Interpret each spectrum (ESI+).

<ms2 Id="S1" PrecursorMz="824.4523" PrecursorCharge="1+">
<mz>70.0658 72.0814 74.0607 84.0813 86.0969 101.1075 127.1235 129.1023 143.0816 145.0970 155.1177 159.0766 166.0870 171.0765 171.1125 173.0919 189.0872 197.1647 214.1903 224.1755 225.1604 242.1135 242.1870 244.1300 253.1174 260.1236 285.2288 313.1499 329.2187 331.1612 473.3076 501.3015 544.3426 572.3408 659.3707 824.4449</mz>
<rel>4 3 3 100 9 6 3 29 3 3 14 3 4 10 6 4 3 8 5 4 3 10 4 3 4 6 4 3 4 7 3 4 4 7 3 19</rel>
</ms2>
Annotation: Fragments with one fitting formula: 171.0765 C7H11N2O3+, 101.1075 C5H13N2+, 86.0969 C5H12N+, 84.0813 C5H10N+. Possible markers: 84.0813 (lysine or pipecolate immonium). RT 1027 s.

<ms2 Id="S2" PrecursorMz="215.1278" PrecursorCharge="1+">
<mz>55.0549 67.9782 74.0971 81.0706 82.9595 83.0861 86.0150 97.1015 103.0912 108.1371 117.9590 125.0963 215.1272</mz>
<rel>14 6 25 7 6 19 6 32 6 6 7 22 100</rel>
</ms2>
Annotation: Mass differences fit C5H8O4 to 83.0861. Best ion formula, uncertain: C11H19O4+. This spectrum alone may not be enough to confirm it. Estimated probability 0.82. RT 967 s.
Chance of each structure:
- Ethylene azelate, O=C1CCCCCCCC(=O)OCCO1 as [M+H]+ (23%)
- 9-(2-hydroxyethoxy)-9-oxononanoic acid, O=C(O)CCCCCCCC(=O)OCCO as [M+H-H2O]+ (in silico) (4%)
- something else (73%)

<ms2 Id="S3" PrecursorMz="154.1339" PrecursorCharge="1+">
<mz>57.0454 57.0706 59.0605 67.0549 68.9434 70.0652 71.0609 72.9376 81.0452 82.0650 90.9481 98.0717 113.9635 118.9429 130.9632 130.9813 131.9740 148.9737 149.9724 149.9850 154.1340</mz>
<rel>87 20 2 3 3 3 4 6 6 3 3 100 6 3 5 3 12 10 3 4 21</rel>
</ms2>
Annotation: Mass differences fit C4H8 to 98.0717. Likely formula C8H15N3 ([M+H]+, ion C8H16N3+). Estimated probability 0.87. RT 1008 s.

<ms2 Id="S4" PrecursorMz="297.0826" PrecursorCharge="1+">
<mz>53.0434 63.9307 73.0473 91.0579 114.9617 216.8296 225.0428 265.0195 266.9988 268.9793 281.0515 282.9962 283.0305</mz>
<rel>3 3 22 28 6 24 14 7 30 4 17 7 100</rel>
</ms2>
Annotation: Probably not a sample metabolite as such: iron adduct ion, FeC10H25O4S+. Estimated probability 0.68. RT 983 s.

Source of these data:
MS platform: Q Exactive HF
Preparation in this study: Supernatant SPE or methanol-water (4:1) cell pellet extraction; Kinetex C18 micro-flow column, positive ESI, data-dependent MS/MS on Q Exactive HF.
Method: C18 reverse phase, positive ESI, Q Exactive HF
Run type: pooled QC
Project: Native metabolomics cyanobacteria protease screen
